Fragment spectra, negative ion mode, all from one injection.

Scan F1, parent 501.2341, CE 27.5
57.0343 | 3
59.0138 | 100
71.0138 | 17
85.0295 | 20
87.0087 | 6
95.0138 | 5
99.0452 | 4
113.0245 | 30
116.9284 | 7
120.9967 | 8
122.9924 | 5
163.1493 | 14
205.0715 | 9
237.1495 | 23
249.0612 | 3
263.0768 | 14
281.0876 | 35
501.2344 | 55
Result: C24H37O11-; most likely C24H38O11 as [M-H]-. No structure assigned. Estimated probability 0.87.
Peaks: m/z 501.2344 C24H37O11- (precursor); m/z 237.1495 C14H21O3-; m/z 205.0715 C8H13O6-; m/z 163.1493 C12H19-; m/z 113.0245 C5H5O3-; m/z 99.0452 C5H7O2-; m/z 95.0138 C5H3O2-; m/z 87.0087 C3H3O3-; m/z 85.0295 C4H5O2-; m/z 71.0138 C3H3O2-; m/z 59.0138 C2H3O2-

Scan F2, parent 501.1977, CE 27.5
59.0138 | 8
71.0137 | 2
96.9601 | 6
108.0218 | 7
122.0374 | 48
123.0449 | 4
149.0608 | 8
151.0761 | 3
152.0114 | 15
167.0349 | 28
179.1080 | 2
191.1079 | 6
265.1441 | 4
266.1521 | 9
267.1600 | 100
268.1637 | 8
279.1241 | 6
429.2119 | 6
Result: C23H33O12-; most likely C23H34O12 as [M-H]-. No structure assigned. Estimated probability 0.85.
Peaks: m/z 279.1241 C15H19O5-; m/z 267.1600 C15H23O4-; m/z 191.1079 C12H15O2-; m/z 167.0349 C8H7O4-; m/z 152.0114 C7H4O4-•; m/z 149.0608 C9H9O2-; m/z 122.0374 C7H6O2-•; m/z 59.0138 C2H3O2-

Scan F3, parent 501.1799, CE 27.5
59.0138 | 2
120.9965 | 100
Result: Ion formula probably C23H33O10S-. Class: Carboxylic acids and derivatives. Estimated probability 0.60.
Peaks: m/z 120.9965 C3H5O3S-

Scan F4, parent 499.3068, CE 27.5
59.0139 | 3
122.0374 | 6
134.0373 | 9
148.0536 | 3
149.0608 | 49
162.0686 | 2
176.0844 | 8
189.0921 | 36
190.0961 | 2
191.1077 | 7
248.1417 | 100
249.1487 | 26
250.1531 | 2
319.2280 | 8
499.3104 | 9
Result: Ion formula probably C30H43O6-. Estimated probability 0.86.
Peaks: m/z 499.3104 C30H43O6- (precursor); m/z 319.2280 C20H31O3-; m/z 248.1417 C15H20O3-•; m/z 191.1077 C12H15O2-; m/z 189.0921 C12H13O2-; m/z 149.0608 C9H9O2-

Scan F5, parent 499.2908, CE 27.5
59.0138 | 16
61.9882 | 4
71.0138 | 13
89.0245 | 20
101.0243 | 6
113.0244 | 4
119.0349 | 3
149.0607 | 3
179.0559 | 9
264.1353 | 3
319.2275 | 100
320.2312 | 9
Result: C26H43O9-; most likely C26H44O9 as [M-H]-. No structure assigned.

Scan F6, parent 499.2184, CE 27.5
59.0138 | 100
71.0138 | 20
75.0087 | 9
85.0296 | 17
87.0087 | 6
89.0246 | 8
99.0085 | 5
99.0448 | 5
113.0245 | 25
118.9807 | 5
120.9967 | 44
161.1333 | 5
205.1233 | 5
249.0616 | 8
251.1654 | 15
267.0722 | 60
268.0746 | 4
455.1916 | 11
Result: C24H35O11-; most likely C24H36O11 as [M-H]-. No structure assigned. Estimated probability 0.79.
Peaks: m/z 267.0722 C9H15O9-; m/z 251.1654 C15H23O3-; m/z 249.0616 C9H13O8-; m/z 205.1233 C13H17O2-; m/z 161.1333 C12H17-; m/z 113.0245 C5H5O3-; m/z 99.0448 C5H7O2-; m/z 99.0085 C4H3O3-; m/z 89.0246 C3H5O3-; m/z 87.0087 C3H3O3-; m/z 85.0296 C4H5O2-; m/z 75.0087 C2H3O3-; m/z 71.0138 C3H3O2-; m/z 59.0138 C2H3O2-

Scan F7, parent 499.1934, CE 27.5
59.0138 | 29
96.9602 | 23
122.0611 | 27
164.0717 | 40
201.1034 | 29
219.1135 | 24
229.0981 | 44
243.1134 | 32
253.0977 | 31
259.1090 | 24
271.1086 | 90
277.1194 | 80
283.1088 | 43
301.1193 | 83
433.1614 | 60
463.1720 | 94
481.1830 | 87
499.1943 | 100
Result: Precursor loses H2O to 481.1830. By mass alone: 122.0611 C7H8NO-, 59.0138 C2H3O2-. Formula: undetermined. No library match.

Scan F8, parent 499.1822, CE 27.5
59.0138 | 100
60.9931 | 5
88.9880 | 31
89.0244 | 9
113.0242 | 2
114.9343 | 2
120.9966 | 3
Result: C23H31O12-; most likely C23H32O12 as [M-H]-. No structure assigned. Estimated probability 0.78.
Peaks: m/z 89.0244 C3H5O3-; m/z 88.9880 C2HO4-; m/z 60.9931 CHO3-; m/z 59.0138 C2H3O2-

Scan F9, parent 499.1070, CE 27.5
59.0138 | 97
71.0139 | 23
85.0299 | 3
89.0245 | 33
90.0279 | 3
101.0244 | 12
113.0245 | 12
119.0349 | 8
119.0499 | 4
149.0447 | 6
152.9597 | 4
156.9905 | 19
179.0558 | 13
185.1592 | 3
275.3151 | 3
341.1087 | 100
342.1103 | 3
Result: By mass alone: 113.0245 C5H5O3-, 101.0244 C4H5O3-, 89.0245 C3H5O3-, 71.0139 C3H3O2-, 59.0138 C2H3O2-. Formula: undetermined. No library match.

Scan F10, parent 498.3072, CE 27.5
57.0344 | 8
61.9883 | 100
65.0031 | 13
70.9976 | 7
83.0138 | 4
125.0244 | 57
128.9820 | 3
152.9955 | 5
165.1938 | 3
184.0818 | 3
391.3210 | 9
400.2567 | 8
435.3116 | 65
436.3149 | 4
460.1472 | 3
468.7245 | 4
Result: Ion formula probably C26H44NO8-. Estimated probability 0.78.
Peaks: m/z 125.0244 C6H5O3-; m/z 65.0031 C4HO-; m/z 57.0344 C3H5O-

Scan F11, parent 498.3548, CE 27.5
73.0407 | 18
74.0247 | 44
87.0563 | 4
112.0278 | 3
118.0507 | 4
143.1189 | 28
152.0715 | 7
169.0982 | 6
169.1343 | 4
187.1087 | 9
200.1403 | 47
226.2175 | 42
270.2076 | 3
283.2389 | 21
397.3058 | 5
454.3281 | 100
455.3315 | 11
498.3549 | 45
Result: C26H48N3O6-; most likely C26H49N3O6 as [M-H]-. No structure assigned. Estimated probability 0.97.
Peaks: m/z 498.3549 C26H48N3O6- (precursor); m/z 226.2175 C14H28NO-; m/z 200.1403 C9H18N3O2-; m/z 187.1087 C8H15N2O3-; m/z 169.1343 C9H17N2O-; m/z 169.0982 C8H13N2O2-; m/z 152.0715 C8H10NO2-; m/z 143.1189 C7H15N2O-; m/z 87.0563 C3H7N2O-; m/z 74.0247 C2H4NO2-; m/z 73.0407 C2H5N2O-

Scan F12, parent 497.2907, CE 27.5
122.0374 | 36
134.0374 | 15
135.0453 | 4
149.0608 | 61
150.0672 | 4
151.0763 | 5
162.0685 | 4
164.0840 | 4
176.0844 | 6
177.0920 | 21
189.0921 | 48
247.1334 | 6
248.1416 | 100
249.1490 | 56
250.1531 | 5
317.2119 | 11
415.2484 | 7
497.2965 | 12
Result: Ion formula probably C30H41O6-. Estimated probability 0.87.
Peaks: m/z 497.2965 C30H41O6- (precursor); m/z 248.1416 C15H20O3-•; m/z 189.0921 C12H13O2-; m/z 177.0920 C11H13O2-; m/z 151.0763 C9H11O2-; m/z 149.0608 C9H9O2-; m/z 135.0453 C8H7O2-; m/z 134.0374 C8H6O2-•; m/z 122.0374 C7H6O2-•

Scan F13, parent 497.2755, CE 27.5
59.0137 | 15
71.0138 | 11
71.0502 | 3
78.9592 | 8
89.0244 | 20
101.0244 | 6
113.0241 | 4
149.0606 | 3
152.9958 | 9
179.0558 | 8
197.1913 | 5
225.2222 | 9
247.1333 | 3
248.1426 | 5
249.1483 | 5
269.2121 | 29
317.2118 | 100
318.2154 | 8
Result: C26H41O9-; most likely C26H42O9 as [M-H]-. No structure assigned.

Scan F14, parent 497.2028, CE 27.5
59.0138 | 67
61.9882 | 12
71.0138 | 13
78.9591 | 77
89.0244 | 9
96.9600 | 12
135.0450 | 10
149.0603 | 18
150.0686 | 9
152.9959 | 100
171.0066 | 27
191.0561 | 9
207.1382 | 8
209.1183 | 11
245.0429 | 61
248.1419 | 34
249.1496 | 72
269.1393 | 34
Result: Ion formula probably C24H33O11-.

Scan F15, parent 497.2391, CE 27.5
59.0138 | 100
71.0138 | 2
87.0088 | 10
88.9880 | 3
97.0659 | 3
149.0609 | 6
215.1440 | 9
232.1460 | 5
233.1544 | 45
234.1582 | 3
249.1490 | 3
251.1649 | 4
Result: By mass alone: 87.0088 C3H3O3-, 59.0138 C2H3O2-. Formula: undetermined. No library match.

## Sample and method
Organism listed for the study: Helianthus annuus
Mass spectrometer: Q Exactive
Data set: Reference metabolome of Helianthus annuus, several tissues, redundant spectra removed
